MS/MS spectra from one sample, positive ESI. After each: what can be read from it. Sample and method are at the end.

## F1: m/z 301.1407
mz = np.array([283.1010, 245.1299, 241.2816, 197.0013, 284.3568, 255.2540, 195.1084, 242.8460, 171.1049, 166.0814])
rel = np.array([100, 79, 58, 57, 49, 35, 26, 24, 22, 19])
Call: Ion formula C16H22NaO4+; adduct and structure open. Another ion of the same compound would help confirm this. Much of the strong signal is not assigned to this ion. Retention time: 33.9 min.

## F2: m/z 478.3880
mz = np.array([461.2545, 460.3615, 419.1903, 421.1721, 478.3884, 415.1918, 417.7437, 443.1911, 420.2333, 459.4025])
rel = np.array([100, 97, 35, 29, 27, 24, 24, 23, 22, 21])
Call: Best ion formula, uncertain: C29H52NO4+. A better scan would help confirm this. Much of the strong signal is not assigned to this ion. Retention time: 33.6 min.

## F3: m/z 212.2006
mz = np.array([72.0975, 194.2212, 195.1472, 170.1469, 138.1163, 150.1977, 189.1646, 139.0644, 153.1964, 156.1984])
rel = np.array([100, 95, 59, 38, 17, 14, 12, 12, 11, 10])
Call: Best ion formula, uncertain: C13H26NO+. Much of the strong signal is not assigned to this ion. Retention time: 33.7 min.

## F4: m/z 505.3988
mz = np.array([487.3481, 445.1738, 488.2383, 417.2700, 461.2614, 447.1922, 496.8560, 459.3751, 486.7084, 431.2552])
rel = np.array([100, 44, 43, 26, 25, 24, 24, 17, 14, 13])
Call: Best ion formula, uncertain: C30H53N2O4+. A better scan would help confirm this. Much of the strong signal is not assigned to this ion. Retention time: 33.2 min.

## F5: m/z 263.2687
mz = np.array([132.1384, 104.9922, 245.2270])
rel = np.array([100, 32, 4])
label = ["C7H18NO+", "", ""]
Call: Best ion formula, uncertain: C14H35N2O2+. Confidence 0.74. Retention time: 33.5 min.

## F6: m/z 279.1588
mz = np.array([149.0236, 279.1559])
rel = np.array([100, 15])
label = ["C8H5O3+", "C16H23O4+ (precursor)"]
Call: Likely formula C16H22O4 ([M+H]+, ion C16H23O4+). Confidence 0.77. Retention time: 33.7 min.
Chance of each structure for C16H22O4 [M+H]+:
  0.27 Dibutyl phthalate, CCCCOC(=O)c1ccccc1C(=O)OCCCC
  0.08 Diisobutyl phthalate, CC(C)COC(=O)c1ccccc1C(=O)OCC(C)C
  0.07 Octyl hydrogen phthalate, CCCCCCCCOC(=O)c1ccccc1C(=O)O
  0.58 something else

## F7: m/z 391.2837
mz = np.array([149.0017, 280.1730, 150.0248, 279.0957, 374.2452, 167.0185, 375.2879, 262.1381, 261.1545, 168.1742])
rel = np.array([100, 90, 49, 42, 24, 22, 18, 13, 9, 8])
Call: Best ion formula, uncertain: C24H39O4+. Much of the strong signal is not assigned to this ion. Retention time: 33.8 min.

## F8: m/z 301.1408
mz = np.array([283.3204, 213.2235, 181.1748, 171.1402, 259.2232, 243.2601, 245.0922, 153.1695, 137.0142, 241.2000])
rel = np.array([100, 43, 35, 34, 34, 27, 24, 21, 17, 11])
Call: Ion formula C16H22NaO4+; adduct and structure open. Another ion of the same compound would help confirm this. Retention time: 33.3 min.

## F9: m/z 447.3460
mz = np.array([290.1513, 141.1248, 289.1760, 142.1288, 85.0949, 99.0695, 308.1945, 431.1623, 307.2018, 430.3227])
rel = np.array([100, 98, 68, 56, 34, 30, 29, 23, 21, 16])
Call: Best ion formula, uncertain: C28H47O4+. A better scan would help confirm this. Much of the strong signal is not assigned to this ion. Retention time: 34.0 min.

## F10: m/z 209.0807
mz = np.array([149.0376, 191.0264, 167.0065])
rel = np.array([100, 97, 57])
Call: Ion formula C11H13O4+; adduct and structure open. A better scan would help confirm this. Much of the strong signal is not assigned to this ion. Retention time: 33.4 min.

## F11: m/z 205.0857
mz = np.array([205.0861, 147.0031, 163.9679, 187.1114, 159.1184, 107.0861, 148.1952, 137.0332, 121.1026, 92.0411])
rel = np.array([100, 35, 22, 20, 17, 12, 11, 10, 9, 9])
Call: Ion formula C12H13O3+; adduct and structure open. A better scan would help confirm this. Retention time: 33.4 min.

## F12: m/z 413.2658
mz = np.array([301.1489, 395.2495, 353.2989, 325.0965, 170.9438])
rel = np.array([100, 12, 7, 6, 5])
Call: Best ion formula, uncertain: C24H38NaO4+. A better scan would help confirm this. Retention time: 33.8 min.

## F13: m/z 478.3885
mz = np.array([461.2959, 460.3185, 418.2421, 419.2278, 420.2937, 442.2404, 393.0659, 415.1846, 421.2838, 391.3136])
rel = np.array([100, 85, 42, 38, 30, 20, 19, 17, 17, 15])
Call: Best ion formula, uncertain: C29H52NO4+. A better scan would help confirm this. Much of the strong signal is not assigned to this ion. Retention time: 33.1 min.

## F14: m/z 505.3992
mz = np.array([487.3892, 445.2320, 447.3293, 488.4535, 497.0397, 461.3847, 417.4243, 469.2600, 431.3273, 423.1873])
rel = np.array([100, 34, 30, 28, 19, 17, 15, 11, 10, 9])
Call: Best ion formula, uncertain: C30H53N2O4+. Retention time: 33.7 min.

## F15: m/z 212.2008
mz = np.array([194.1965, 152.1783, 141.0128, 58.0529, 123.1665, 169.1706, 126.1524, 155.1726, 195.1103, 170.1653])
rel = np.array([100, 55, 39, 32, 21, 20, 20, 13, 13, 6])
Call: Best ion formula, uncertain: C13H26NO+. Much of the strong signal is not assigned to this ion. Retention time: 33.3 min.

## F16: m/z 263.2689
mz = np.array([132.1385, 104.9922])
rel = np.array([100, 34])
label = ["C7H18NO+", ""]
Call: Best ion formula, uncertain: C14H35N2O2+. Confidence 0.74. Retention time: 33.0 min.

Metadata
Species: Homo sapiens
Acquired on: LTQ Orbitrap Velos
Material: hepatocarcinoma cell line cells
Extract: chloroform/methanol lipid phase (MPLEx)
Method: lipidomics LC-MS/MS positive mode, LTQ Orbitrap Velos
Time: 8 h
Treatment: Ebola virus infection
Project: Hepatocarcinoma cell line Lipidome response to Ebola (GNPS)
